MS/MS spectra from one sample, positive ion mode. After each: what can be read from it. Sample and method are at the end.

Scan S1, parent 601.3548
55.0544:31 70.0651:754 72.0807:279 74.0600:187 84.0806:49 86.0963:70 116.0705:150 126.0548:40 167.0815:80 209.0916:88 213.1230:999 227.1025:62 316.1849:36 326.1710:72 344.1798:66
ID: Best ion formula, uncertain: C27H49N6O9+. Confidence 0.88. Eluted at 238 s.
Peak assignments: 326.1710 C15H24N3O5+; 227.1025 C10H15N2O4+; 213.1230 C10H17N2O3+; 209.0916 C10H13N2O3+; 167.0815 C8H11N2O2+; 116.0705 C5H10NO2+; 86.0963 C5H12N+; 84.0806 C5H10N+; 74.0600 C3H8NO+; 72.0807 C4H10N+; 70.0651 C4H8N+

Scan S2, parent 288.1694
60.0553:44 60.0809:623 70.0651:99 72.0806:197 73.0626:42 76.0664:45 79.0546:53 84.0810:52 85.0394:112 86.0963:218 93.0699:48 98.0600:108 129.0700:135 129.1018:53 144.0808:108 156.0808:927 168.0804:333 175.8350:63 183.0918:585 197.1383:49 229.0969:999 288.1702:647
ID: Best ion formula, uncertain: C16H22N3O2+. Confidence 0.59. Eluted at 232 s.
Peak assignments: 288.1702 C16H22N3O2+ (precursor); 229.0969 C13H13N2O2+ (C3H9N lost); 183.0918 C12H11N2+; 168.0804 C12H10N+; 156.0808 C11H10N+; 144.0808 C10H10N+; 129.1018 C6H13N2O+; 129.0700 C10H9+; 98.0600 C5H8NO+; 93.0699 C7H9+; 86.0963 C5H12N+; 85.0394 C3H5N2O+; 84.0810 C5H10N+; 79.0546 C6H7+; 72.0806 C4H10N+; 70.0651 C4H8N+; 60.0809 C3H10N+
Chance of each structure for C16H22N3O2 [M]+: C[N+](C)(C)CC1NC(C(=O)O)Cc2c1[nH]c1ccccc21 (in silico): 20%; other: 80%

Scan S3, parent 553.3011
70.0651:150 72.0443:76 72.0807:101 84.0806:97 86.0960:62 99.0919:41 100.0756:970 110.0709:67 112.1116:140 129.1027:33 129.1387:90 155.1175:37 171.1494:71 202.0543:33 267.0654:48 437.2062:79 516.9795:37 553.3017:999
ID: Best ion formula, uncertain: C30H41N4O6+. Another ion of the same compound would help confirm this. Confidence 0.61. Eluted at 233 s.
Peak assignments: 553.3017 C30H41N4O6+ (precursor); 437.2062 C25H29N2O5+; 171.1494 C9H19N2O+; 129.1387 C7H17N2+; 112.1116 C7H14N+; 110.0709 C5H8N3+; 100.0756 C5H10NO+; 99.0919 C5H11N2+; 86.0960 C5H12N+; 84.0806 C5H10N+; 72.0807 C4H10N+; 72.0443 C3H6NO+; 70.0651 C4H8N+

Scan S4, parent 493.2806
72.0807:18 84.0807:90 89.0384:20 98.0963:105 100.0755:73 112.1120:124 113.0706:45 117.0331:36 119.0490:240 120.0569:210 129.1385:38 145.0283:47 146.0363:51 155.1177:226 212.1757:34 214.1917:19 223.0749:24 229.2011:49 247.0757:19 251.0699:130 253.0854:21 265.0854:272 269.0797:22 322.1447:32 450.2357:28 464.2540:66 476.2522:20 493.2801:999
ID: Tentatively O=C1C2c3cc(ccc3OC2c2ccc(O)cc2)C2CC(O)=NCCCN1CCCCNCCCN2 or a related isomer (C28H36N4O4, [M+H]+). Confidence 0.51. Eluted at 239 s.
Peak assignments: 493.2801 C28H37N4O4+ (precursor); 476.2522 C28H34N3O4+ (NH3 lost); 464.2540 C27H34N3O4+ (CH3N lost); 322.1447 C20H20NO3+; 269.0797 C16H13O4+; 265.0854 C17H13O3+; 253.0854 C16H13O3+; 251.0699 C16H11O3+; 247.0757 C17H11O2+; 229.2011 C11H25N4O+; 223.0749 C15H11O2+; 214.1917 C11H24N3O+; 212.1757 C11H22N3O+; 155.1177 C8H15N2O+; 146.0363 C9H6O2+•; 145.0283 C9H5O2+; 129.1385 C7H17N2+; 120.0569 C8H8O+•; 119.0490 C8H7O+; 117.0331 C8H5O+; 113.0706 C5H9N2O+; 112.1120 C7H14N+; 100.0755 C5H10NO+; 98.0963 C6H12N+; 89.0384 C7H5+; 84.0807 C5H10N+; 72.0807 C4H10N+
Chance of each structure for C28H36N4O4 [M+H]+: O=C1C2c3cc(ccc3OC2c2ccc(O)cc2)C2CC(O)=NCCCN1CCCCNCCCN2: 35%; O=C1CC2NCCCNCCCCN(CCCN1)C(=O)C=Cc1ccc(O)c(c1)Oc1ccc2cc1: 12%; O=C1CC2NCCCNCCCCN(CCCN1)C(=O)C1c3c(cccc32)OC1c1ccc(O)cc1: 11%; O=C1CC2NCCCCNCCCN(CCCN1)C(=O)C1c3cc2ccc3OC1c1ccc(O)cc1: 6%; other: 36%

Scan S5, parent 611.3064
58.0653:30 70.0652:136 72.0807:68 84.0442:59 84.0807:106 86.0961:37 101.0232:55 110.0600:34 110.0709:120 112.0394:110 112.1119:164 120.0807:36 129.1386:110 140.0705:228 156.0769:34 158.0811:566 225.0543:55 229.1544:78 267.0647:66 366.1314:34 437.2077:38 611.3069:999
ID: Low-mass fragments fit 158.0811 C7H12NO3+, 156.0769 C6H10N3O2+, 140.0705 C7H10NO2+, 129.1386 C7H17N2+, 120.0807 C8H10N+, 112.1119 C7H14N+, 112.0394 C5H6NO2+, 110.0709 C5H8N3+, 110.0600 C6H8NO+, 101.0232 C4H5O3+, 86.0961 C5H12N+, 84.0807 C5H10N+, 84.0442 C4H6NO+, 72.0807 C4H10N+, 70.0652 C4H8N+, 58.0653 C3H8N+. Often a marker: 110.0709 (histidine immonium), 84.0807 (lysine or pipecolate immonium), 70.0652 (proline immonium); isomers are possible. Formula: undetermined. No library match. Eluted at 234 s.

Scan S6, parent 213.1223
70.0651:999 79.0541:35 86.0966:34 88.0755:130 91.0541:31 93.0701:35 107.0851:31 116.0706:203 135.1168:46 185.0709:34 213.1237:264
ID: Tentatively Pro-Pro, O=C(O)C1CCCN1C(=O)C1CCCN1 or a related isomer (C10H16N2O3, [M+H]+). Likely class: Carboxylic acids and derivatives. Confidence 0.56. Eluted at 233 s.
Peak assignments: 213.1237 C10H17N2O3+ (precursor); 116.0706 C5H10NO2+ (C5H7NO lost); 88.0755 C4H10NO+; 70.0651 C4H8N+
Chance of each structure for C10H16N2O3 [M+H]+: Pro-Pro, O=C(O)C1CCCN1C(=O)C1CCCN1: 56%; other: 44%

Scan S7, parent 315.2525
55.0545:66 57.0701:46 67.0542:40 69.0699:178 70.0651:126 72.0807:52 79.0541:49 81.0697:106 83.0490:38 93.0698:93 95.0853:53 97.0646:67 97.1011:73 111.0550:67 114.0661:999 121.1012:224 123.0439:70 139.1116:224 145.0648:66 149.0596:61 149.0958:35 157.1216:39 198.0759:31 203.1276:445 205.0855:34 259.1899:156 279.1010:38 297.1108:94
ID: Mass differences fit C4H8 to 259.1899. Low-mass fragments fit 139.1116 C9H15O+, 114.0661 C4H8N3O+, 111.0550 C5H7N2O+, 97.1011 C7H13+, 97.0646 C6H9O+, 95.0853 C7H11+, 93.0698 C7H9+, 81.0697 C6H9+, 72.0807 C4H10N+, 70.0651 C4H8N+, 69.0699 C5H9+, 55.0545 C4H7+. Formula: undetermined. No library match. Eluted at 235 s.

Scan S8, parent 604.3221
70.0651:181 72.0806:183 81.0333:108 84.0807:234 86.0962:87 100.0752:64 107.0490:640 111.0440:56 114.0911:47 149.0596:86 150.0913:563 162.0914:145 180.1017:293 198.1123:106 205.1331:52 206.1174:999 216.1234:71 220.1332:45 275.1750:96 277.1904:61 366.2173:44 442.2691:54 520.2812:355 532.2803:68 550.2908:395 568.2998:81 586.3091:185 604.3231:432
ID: Best ion formula, uncertain: C31H46N3O9+. Confidence 0.59. Eluted at 235 s.
Peak assignments: 604.3231 C31H46N3O9+ (precursor); 586.3091 C31H44N3O8+ (H2O lost); 568.2998 C31H42N3O7+ (2 H2O lost); 550.2908 C31H40N3O6+ (3 H2O lost); 532.2803 C31H38N3O5+ (H8O4 lost); 520.2812 C30H38N3O5+ (CH8O4 lost); 442.2691 C25H36N3O4+; 366.2173 C22H28N3O2+; 277.1904 C16H25N2O2+; 275.1750 C16H23N2O2+; 220.1332 C13H18NO2+; 216.1234 C10H18NO4+; 206.1174 C12H16NO2+; 205.1331 C12H17N2O+; 198.1123 C10H16NO3+; 180.1017 C10H14NO2+; 162.0914 C10H12NO+; 150.0913 C9H12NO+; 149.0596 C9H9O2+; 114.0911 C6H12NO+; 111.0440 C6H7O2+; 107.0490 C7H7O+; 100.0752 C5H10NO+; 86.0962 C5H12N+; 84.0807 C5H10N+; 81.0333 C5H5O+; 72.0806 C4H10N+; 70.0651 C4H8N+
Chance of each structure for C31H45N3O9 [M+H]+: O=C(CCc1ccc(O)cc1)NCCCN(CCCCNCC(=O)C(O)C(O)C(O)CO)C(=O)CCc1ccc(O)cc1 (in silico): 14%; other: 86%

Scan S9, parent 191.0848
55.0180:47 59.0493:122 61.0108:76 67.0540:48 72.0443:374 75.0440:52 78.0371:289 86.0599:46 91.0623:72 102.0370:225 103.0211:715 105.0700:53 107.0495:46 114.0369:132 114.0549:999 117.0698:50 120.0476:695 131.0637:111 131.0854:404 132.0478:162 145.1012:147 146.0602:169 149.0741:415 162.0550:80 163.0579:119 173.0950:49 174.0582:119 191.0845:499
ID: Ion C7H15N2O2S+, likely [M+H]+ of C7H14N2O2S; structure open. Likely class: Carboxylic acids and derivatives. Confidence 0.87. Eluted at 240 s.
Peak assignments: 191.0845 C7H15N2O2S+ (precursor); 174.0582 C7H12NO2S+ (NH3 lost); 149.0741 C5H13N2OS+ (C2H2O lost); 132.0478 C5H10NOS+ (C2H5NO lost); 131.0637 C5H11N2S+ (C2H4O2 lost); 120.0476 C4H10NOS+ (C3H5NO lost); 114.0549 C5H8NO2+ (C2H7NS lost); 114.0369 C5H8NS+ (C2H7NO2 lost); 107.0495 C7H7O+ (H8N2OS lost); 103.0211 C4H7OS+ (C3H8N2O lost); 102.0370 C4H8NS+ (C3H7NO2 lost); 86.0599 C4H8NO+; 78.0371 C2H8NS+; 75.0440 C3H7O2+; 72.0443 C3H6NO+; 67.0540 C5H7+; 61.0108 C2H5S+; 59.0493 C3H7O+; 55.0180 C3H3O+
Chance of each structure for C7H14N2O2S [M+H]+: S-[2-(3-aminopropanoylamino)ethyl] ethanethioate, CC(=O)SCCNC(=O)CCN: 38%; CC(=O)NCCC(=O)SCCN (in silico): 4%; other: 58%

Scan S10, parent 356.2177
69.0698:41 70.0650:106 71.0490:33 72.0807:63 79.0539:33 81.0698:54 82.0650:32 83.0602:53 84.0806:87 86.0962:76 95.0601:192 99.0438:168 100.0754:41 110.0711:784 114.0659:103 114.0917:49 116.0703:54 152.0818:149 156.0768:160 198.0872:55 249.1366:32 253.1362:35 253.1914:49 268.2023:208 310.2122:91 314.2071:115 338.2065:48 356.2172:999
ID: [M+H]+ of C17H29N3O5, probably N(alpha)-acetyl-N(tele)-(1,4-dihydroxynonan-3-yl)-histidine, CCCCCC(O)C(CCO)n1cnc(CC(NC(C)=O)C(=O)O)c1. Likely class: Carboxylic acids and derivatives. Confidence 0.76. Eluted at 237 s.
Peak assignments: 356.2172 C17H30N3O5+ (precursor); 338.2065 C17H28N3O4+ (H2O lost); 314.2071 C15H28N3O4+ (C2H2O lost); 310.2122 C16H28N3O3+ (CH2O2 lost); 268.2023 C14H26N3O2+ (C3H4O3 lost); 253.1914 C14H25N2O2+; 198.0872 C8H12N3O3+ from *n1cnc(CC(NC(C)=O)C(=O)O)c1; 156.0768 C6H10N3O2+; 152.0818 C7H10N3O+; 116.0703 C5H10NO2+; 114.0917 C6H12NO+; 114.0659 C4H8N3O+; 110.0711 C5H8N3+ histidine immonium; 100.0754 C5H10NO+; 99.0438 C5H7O2+; 95.0601 C5H7N2+; 86.0962 C5H12N+; 84.0806 C5H10N+; 83.0602 C4H7N2+; 82.0650 C5H8N+; 81.0698 C6H9+; 79.0539 C6H7+; 72.0807 C4H10N+; 71.0490 C4H7O+; 70.0650 C4H8N+; 69.0698 C5H9+
Chance of each structure for C17H29N3O5 [M+H]+: N(alpha)-acetyl-N(tele)-(1,4-dihydroxynonan-3-yl)-histidine, CCCCCC(O)C(CCO)n1cnc(CC(NC(C)=O)C(=O)O)c1: 76%; other: 24%

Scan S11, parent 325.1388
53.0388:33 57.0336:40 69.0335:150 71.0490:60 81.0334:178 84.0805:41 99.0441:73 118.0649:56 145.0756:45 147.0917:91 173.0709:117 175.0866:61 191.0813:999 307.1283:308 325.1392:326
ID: [M+H]+ of C15H20N2O6, probably Quinoxalinedione + 2Methyl +, Cc1cc2[nH]c(=O)c(=O)n(CC(O)C(O)C(O)CO)c2cc1C. Confidence 0.83. Eluted at 232 s.
Peak assignments: 325.1392 C15H21N2O6+ (precursor); 307.1283 C15H19N2O5+ (H2O lost); 191.0813 C10H11N2O2+ from *n1c(=O)c(=O)[nH]c2cc(C)c(C)cc21; 175.0866 C10H11N2O+; 173.0709 C10H9N2O+; 147.0917 C9H11N2+; 145.0756 C9H9N2+; 118.0649 C8H8N+; 99.0441 C5H7O2+; 84.0805 C5H10N+; 81.0334 C5H5O+; 71.0490 C4H7O+; 69.0335 C4H5O+
Chance of each structure for C15H20N2O6 [M+H]+: Quinoxalinedione + 2Methyl +, Cc1cc2[nH]c(=O)c(=O)n(CC(O)C(O)C(O)CO)c2cc1C: 83%; other: 17%

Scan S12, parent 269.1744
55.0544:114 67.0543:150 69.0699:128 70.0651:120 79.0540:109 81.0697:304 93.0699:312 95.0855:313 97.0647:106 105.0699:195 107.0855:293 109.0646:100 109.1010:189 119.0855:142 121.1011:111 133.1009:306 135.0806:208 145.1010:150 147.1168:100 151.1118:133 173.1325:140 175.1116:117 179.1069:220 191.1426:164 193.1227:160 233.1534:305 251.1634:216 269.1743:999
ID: Mass differences fit H2O to 251.1634, 2 H2O to 233.1534. Low-mass fragments fit 151.1118 C10H15O+, 147.1168 C11H15+, 135.0806 C9H11O+, 133.1009 C10H13+, 121.1011 C9H13+, 119.0855 C9H11+, 109.1010 C8H13+, 109.0646 C7H9O+, 107.0855 C8H11+, 105.0699 C8H9+, 97.0647 C6H9O+, 95.0855 C7H11+, 93.0699 C7H9+, 81.0697 C6H9+, 79.0540 C6H7+, 70.0651 C4H8N+, 69.0699 C5H9+, 67.0543 C5H7+, 55.0544 C4H7+. Often a marker: 70.0651 (proline immonium); isomers are possible. Formula: undetermined. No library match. Eluted at 239 s.

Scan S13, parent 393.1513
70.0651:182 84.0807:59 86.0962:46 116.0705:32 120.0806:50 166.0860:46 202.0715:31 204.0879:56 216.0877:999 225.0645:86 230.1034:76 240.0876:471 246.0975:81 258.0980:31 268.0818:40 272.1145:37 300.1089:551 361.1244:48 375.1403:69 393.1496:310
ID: Tentatively COC(=O)NC(C(=O)OC)C(O)Cc1c(C)nc2n(C)c3nc[nH]c3c(=O)n12 (C16H20N6O6, [M+H]+). Likely class: Carboxylic acids and derivatives. Confidence 0.67. Eluted at 228 s.
Peak assignments: 393.1496 C16H21N6O6+ (precursor); 375.1403 C16H19N6O5+ (H2O lost); 361.1244 C15H17N6O5+ (CH4O lost); 300.1089 C14H14N5O3+ (C2H7NO3 lost); 240.0876 C12H10N5O+; 230.1034 C11H12N5O+; 216.0877 C10H10N5O+; 204.0879 C9H10N5O+; 166.0860 C9H12NO2+; 120.0806 C8H10N+; 86.0962 C5H12N+; 84.0807 C5H10N+; 70.0651 C4H8N+
Chance of each structure for C16H20N6O6 [M+H]+: COC(=O)NC(C(=O)OC)C(O)Cc1c(C)nc2n(C)c3nc[nH]c3c(=O)n12: 67%; other: 33%

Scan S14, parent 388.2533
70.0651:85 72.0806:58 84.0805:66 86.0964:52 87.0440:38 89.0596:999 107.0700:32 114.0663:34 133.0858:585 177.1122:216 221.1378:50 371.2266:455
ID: [M+NH4]+ of C16H34O9, probably Octaethylene glycol, OCCOCCOCCOCCOCCOCCOCCOCCO. Likely class: Organooxygen compounds. Confidence 0.90. Eluted at 238 s.
Peak assignments: 371.2266 C16H35O9+ (NH3 lost); 177.1122 C8H17O4+ from *CCOCCOCCOCCO; 133.0858 C6H13O3+ from *CCOCCOCCO; 89.0596 C4H9O2+ from *CCOCCO
Chance of each structure for C16H34O9 [M+NH4]+: Octaethylene glycol, OCCOCCOCCOCCOCCOCCOCCOCCO: 90%; other: 10%

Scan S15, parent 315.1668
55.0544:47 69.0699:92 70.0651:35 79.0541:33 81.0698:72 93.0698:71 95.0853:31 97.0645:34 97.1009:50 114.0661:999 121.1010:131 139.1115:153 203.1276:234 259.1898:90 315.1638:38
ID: Low-mass fragments fit 139.1115 C9H15O+, 121.1010 C9H13+, 114.0661 C4H8N3O+, 97.1009 C7H13+, 93.0698 C7H9+, 81.0698 C6H9+, 69.0699 C5H9+. Formula: undetermined. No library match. Eluted at 239 s.

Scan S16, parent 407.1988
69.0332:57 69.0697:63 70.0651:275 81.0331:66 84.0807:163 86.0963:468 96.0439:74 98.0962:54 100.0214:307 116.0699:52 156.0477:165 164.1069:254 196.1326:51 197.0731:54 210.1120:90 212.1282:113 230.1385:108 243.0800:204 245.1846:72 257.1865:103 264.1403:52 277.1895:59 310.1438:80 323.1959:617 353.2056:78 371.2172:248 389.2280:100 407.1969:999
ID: Low-mass fragments fit 164.1069 C10H14NO+, 116.0699 C5H10NO2+, 98.0962 C6H12N+, 86.0963 C5H12N+, 84.0807 C5H10N+, 81.0331 C5H5O+, 70.0651 C4H8N+, 69.0697 C5H9+, 69.0332 C4H5O+. Often a marker: 86.0963 (leucine or isoleucine immonium), 84.0807 (lysine or pipecolate immonium), 70.0651 (proline immonium); isomers are possible. Tentative formulas, best first: C21H31N2O4S+ (score 0.45, explains 86%). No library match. Eluted at 232 s.

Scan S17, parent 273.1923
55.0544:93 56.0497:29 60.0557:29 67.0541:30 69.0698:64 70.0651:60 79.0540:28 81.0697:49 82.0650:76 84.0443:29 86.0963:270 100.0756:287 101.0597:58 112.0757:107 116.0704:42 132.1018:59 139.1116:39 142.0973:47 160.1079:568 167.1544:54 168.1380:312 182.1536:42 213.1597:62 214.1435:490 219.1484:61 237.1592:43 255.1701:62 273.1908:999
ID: Ion C12H25N4O3+, likely [M+H]+ of C12H24N4O3; structure open. Confidence 0.82. Eluted at 228 s.
Peak assignments: 273.1908 C12H25N4O3+ (precursor); 214.1435 C11H20NO3+ (CH5N3 lost); 213.1597 C11H21N2O2+ (CH4N2O lost); 182.1536 C11H20NO+ (CH5N3O2 lost); 168.1380 C10H18NO+; 167.1544 C10H19N2+; 160.1079 C6H14N3O2+; 142.0973 C6H12N3O+; 139.1116 C9H15O+; 132.1018 C6H14NO2+; 116.0704 C5H10NO2+; 112.0757 C6H10NO+; 101.0597 C5H9O2+; 100.0756 C5H10NO+; 86.0963 C5H12N+; 84.0443 C4H6NO+; 82.0650 C5H8N+; 81.0697 C6H9+; 79.0540 C6H7+; 70.0651 C4H8N+; 69.0698 C5H9+; 67.0541 C5H7+; 56.0497 C3H6N+; 55.0544 C4H7+
Chance of each structure for C12H24N4O3 [M+H]+: CCC(C)C(NC(=O)CCCCNC(=N)N)C(=O)O (in silico): 14%; CC(C)CC(NC(=O)CCCCNC(=N)N)C(=O)O (in silico): 5%; other: 81%

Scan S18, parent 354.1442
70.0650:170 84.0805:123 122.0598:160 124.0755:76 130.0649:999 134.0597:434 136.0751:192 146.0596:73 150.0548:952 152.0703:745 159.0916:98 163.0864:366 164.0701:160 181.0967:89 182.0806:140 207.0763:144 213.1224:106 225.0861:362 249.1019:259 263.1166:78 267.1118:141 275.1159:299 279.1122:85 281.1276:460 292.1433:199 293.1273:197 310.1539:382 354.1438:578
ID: Ion C19H20N3O4+, likely [M+H]+ of C19H19N3O4; structure open. Confidence 0.88. Eluted at 239 s.
Peak assignments: 354.1438 C19H20N3O4+ (precursor); 310.1539 C18H20N3O2+ (CO2 lost); 293.1273 C18H17N2O2+ (CH3NO2 lost); 292.1433 C18H18N3O+ (CH2O3 lost); 281.1276 C17H17N2O2+ (C2H3NO2 lost); 279.1122 C17H15N2O2+ (C2H5NO2 lost); 275.1159 C15H17NO4+•; 267.1118 C16H15N2O2+ (C3H5NO2 lost); 263.1166 C17H15N2O+ (C2H5NO3 lost); 249.1019 C16H13N2O+; 225.0861 C10H13N2O4+; 207.0763 C10H11N2O3+; 182.0806 C9H12NO3+; 181.0967 C9H13N2O2+; 164.0701 C9H10NO2+; 163.0864 C9H11N2O+; 159.0916 C10H11N2+; 152.0703 C8H10NO2+; 150.0548 C8H8NO2+; 146.0596 C9H8NO+; 136.0751 C8H10NO+; 134.0597 C8H8NO+; 130.0649 C9H8N+; 124.0755 C7H10NO+; 122.0598 C7H8NO+; 84.0805 C5H10N+; 70.0650 C4H8N+
Chance of each structure for C19H19N3O4 [M+H]+: Cc1ncc(CO)c(C2NC(C(=O)O)Cc3c2[nH]c2ccccc32)c1O: 46%; Cc1ncc(CO)c(C=NC(Cc2c[nH]c3ccccc23)C(=O)O)c1O: 9%; O=C(O)C1=CC(=CC=NC(Cc2c[nH]c3ccccc23)C(=O)O)CCN1: 3%; other: 42%

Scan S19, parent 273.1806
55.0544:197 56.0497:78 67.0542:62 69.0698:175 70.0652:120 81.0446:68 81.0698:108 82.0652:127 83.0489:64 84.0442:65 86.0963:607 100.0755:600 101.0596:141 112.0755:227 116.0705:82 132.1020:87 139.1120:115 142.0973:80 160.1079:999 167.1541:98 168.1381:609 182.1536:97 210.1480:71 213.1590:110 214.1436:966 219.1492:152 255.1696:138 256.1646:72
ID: Mass differences fit H2O to 255.1696, 3 H2O to 219.1492, C2H4O2 to 213.1590. Low-mass fragments fit 168.1381 C10H18NO+, 167.1541 C10H19N2+, 139.1120 C9H15O+, 132.1020 C6H14NO2+, 116.0705 C5H10NO2+, 112.0755 C6H10NO+, 101.0596 C5H9O2+, 100.0755 C5H10NO+, 86.0963 C5H12N+, 84.0442 C4H6NO+, 83.0489 C5H7O+, 82.0652 C5H8N+, 81.0698 C6H9+, 81.0446 C4H5N2+, 70.0652 C4H8N+, 69.0698 C5H9+, 67.0542 C5H7+, 56.0497 C3H6N+, 55.0544 C4H7+. Often a marker: 86.0963 (leucine or isoleucine immonium); isomers are possible. Formula: undetermined. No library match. Eluted at 227 s.

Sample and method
Source: Mus musculus
Mass spectrometer: Q Exactive
Material: feces
Extract: 70% methanol
Genotype: heterozygous Baat knockout
Dataset: BAAT knockout mouse metabolome
